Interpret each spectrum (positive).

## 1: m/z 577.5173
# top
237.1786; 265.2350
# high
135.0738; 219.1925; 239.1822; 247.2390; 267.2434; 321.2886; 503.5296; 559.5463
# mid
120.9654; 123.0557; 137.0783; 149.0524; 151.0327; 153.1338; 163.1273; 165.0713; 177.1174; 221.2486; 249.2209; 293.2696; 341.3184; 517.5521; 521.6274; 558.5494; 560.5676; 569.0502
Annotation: Ion formula C37H69O4+; adduct and structure open. This scan alone may not settle the call. Some main peaks are unassigned, so the spectrum may be mixed. RT = 49.5 min

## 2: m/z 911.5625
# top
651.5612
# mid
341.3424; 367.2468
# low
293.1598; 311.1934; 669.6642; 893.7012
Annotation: Probably PI 38:3, C47H85O13P, as [M+Na]+. This scan alone may not settle the call. RT = 49.5 min.
Peak formulas, by exact mass: 367.2468 = C19H36NaO5+ | 341.3424 = C22H45O2+

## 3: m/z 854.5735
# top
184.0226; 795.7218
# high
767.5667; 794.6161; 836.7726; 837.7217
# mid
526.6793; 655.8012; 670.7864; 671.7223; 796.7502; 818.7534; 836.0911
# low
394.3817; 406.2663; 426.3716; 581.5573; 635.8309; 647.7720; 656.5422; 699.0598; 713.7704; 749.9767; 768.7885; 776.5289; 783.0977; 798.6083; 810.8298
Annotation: Best ion formula, uncertain: C43H85NO13P+. This scan alone may not settle the call. Some main peaks are unassigned, so the spectrum may be mixed. RT = 49.6 min

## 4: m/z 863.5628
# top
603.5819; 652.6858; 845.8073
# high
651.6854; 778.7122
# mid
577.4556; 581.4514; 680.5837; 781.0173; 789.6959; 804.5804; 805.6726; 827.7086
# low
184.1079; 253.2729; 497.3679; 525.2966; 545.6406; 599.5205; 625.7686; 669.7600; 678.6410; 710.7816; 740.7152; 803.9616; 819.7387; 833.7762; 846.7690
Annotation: Ion formula C45H84O13P+; adduct and structure open. This ion alone may not settle the call. Some main peaks are unassigned, so the spectrum may be mixed. RT = 49.7 min

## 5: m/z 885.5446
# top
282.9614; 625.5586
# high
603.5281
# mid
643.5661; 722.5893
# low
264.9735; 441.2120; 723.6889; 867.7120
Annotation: Likely formula C45H83O13P ([M+Na]+, ion C45H83NaO13P+). Likely class: Glycerophospholipids. This scan alone may not settle the call. RT = 49.7 min.
Peak formulas, by exact mass: 625.5586 = C42H73O3+

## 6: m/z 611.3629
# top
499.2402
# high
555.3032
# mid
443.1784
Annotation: Best ion formula, uncertain: C40H52O3P+. Likely class: Benzene and substituted derivatives. RT = 49.8 min.
Peak formulas, by exact mass: 555.3032 = C36H44O3P+ | 499.2402 = C32H36O3P+ | 443.1784 = C28H28O3P+
Possible structures for C40H51O3P [M+H]+ (probability): CC(C)(C)c1ccc(OP(Oc2ccc(-c3ccccc3)cc2)Oc2ccc(C(C)(C)C)cc2C(C)(C)C)c(C(C)(C)C)c1 (in silico): 0.10 | none of these: 0.90

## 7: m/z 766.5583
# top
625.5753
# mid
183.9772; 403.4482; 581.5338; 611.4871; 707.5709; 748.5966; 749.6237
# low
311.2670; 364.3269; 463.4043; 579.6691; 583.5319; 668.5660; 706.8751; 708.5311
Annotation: Best ion formula, uncertain: C40H81NO10P+. RT = 49.8 min.
Peak formulas, by exact mass: 625.5753 = C39H77O5+ | 611.4871 = C36H67O7+

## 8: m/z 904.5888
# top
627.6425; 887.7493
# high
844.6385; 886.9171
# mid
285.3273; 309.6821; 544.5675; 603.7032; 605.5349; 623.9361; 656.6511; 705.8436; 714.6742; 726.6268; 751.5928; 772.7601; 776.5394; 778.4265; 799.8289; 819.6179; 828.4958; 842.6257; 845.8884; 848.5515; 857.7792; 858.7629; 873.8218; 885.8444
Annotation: Tentatively the lipid PI 38:4 (C47H83O13P, [M+NH4]+). Some main peaks are unassigned, so the spectrum may be mixed. RT = 50.0 min

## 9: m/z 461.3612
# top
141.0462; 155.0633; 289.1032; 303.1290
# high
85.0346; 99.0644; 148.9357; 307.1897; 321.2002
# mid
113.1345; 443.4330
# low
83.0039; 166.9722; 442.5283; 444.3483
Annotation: Ion formula C29H49O4+; adduct and structure open. This scan alone may not settle the call. Some main peaks are unassigned, so the spectrum may be mixed. RT = 50.1 min

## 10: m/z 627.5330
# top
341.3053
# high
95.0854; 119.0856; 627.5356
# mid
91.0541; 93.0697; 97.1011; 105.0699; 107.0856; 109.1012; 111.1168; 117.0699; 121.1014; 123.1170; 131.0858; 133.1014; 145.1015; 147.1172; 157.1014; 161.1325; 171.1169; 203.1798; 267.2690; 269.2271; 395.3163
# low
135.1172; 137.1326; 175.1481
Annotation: Best ion formula, uncertain: C41H71O4+. RT = 50.1 min.
Peak formulas, by exact mass: 627.5356 = C41H71O4+ precursor | 395.3163 = C24H43O4+ | 341.3053 = C21H41O3+ | 269.2271 = C20H29+ | 267.2690 = C18H35O+ | 203.1798 = C15H23+ | 171.1169 = C13H15+ | 161.1325 = C12H17+ | 157.1014 = C12H13+ | 147.1172 = C11H15+ | 145.1015 = C11H13+ | 137.1326 = C10H17+ | 135.1172 = C10H15+ | 133.1014 = C10H13+ | 131.0858 = C10H11+ | 123.1170 = C9H15+ | 121.1014 = C9H13+ | 119.0856 = C9H11+ | 117.0699 = C9H9+ | 111.1168 = C8H15+ | 109.1012 = C8H13+ | 107.0856 = C8H11+ | 105.0699 = C8H9+ | 97.1011 = C7H13+ | 95.0854 = C7H11+ | 93.0697 = C7H9+ | 91.0541 = C7H7+

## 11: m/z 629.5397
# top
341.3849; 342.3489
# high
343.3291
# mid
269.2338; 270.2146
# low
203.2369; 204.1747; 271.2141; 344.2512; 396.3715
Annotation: Best ion formula, uncertain: C41H71O4+. The selected precursor is its M+2 isotope peak. RT = 50.1 min

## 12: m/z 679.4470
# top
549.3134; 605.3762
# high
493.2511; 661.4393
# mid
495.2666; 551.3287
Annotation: Candidate ion formulas, none certain: C42H64O5P+, score 0.49; C32H63N4O11+, score 0.18. Neutral losses: H2O to 661.4393. RT = 50.1 min

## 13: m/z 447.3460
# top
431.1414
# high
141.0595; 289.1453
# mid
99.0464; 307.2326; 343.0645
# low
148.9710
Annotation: Best ion formula, uncertain: C28H47O4+. Some main peaks are unassigned, so the spectrum may be mixed. RT = 50.4 min

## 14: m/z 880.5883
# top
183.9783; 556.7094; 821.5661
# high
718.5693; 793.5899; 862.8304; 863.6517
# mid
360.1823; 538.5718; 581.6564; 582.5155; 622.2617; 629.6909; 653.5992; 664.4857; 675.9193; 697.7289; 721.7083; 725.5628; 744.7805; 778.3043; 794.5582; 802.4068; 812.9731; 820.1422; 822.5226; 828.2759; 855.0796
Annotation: Best ion formula, uncertain: C45H87NO13P+. This scan alone may not settle the call. Some main peaks are unassigned, so the spectrum may be mixed. RT = 50.4 min

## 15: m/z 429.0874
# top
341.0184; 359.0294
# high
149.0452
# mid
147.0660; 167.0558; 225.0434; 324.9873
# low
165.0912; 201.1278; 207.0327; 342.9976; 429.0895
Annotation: Likely siloxane background ion. RT = 50.4 min

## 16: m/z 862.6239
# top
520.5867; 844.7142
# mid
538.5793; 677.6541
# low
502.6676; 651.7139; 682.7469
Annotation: Ion formula C46H88NO13+; adduct and structure open. This scan alone may not settle the call. Some main peaks are unassigned, so the spectrum may be mixed. RT = 50.5 min

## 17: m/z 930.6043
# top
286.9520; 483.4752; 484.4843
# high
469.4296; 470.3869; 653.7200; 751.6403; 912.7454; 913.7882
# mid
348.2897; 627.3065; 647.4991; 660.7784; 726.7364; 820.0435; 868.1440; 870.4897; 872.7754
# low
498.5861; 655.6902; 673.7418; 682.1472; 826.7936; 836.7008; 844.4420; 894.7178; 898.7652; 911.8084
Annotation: Best ion formula, uncertain: C49H89NO13P+. RT = 50.6 min

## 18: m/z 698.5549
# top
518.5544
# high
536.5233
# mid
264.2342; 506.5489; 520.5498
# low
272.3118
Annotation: Likely inorganic or metal-containing ion. RT = 50.7 min

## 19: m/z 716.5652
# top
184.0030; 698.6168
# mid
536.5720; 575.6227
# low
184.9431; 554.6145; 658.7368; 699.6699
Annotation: Best ion formula, uncertain: C40H78NO9+. This scan alone may not settle the call. Some main peaks are unassigned, so the spectrum may be mixed. RT = 50.8 min

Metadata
Sample origin: Homo sapiens
Acquired on: LTQ Orbitrap Velos
Material: Calu-3 2B4 cells
Time: 24 hours
Method: lipidomics, positive mode
Treatment: MERS-CoV delta35 mutant infection
Data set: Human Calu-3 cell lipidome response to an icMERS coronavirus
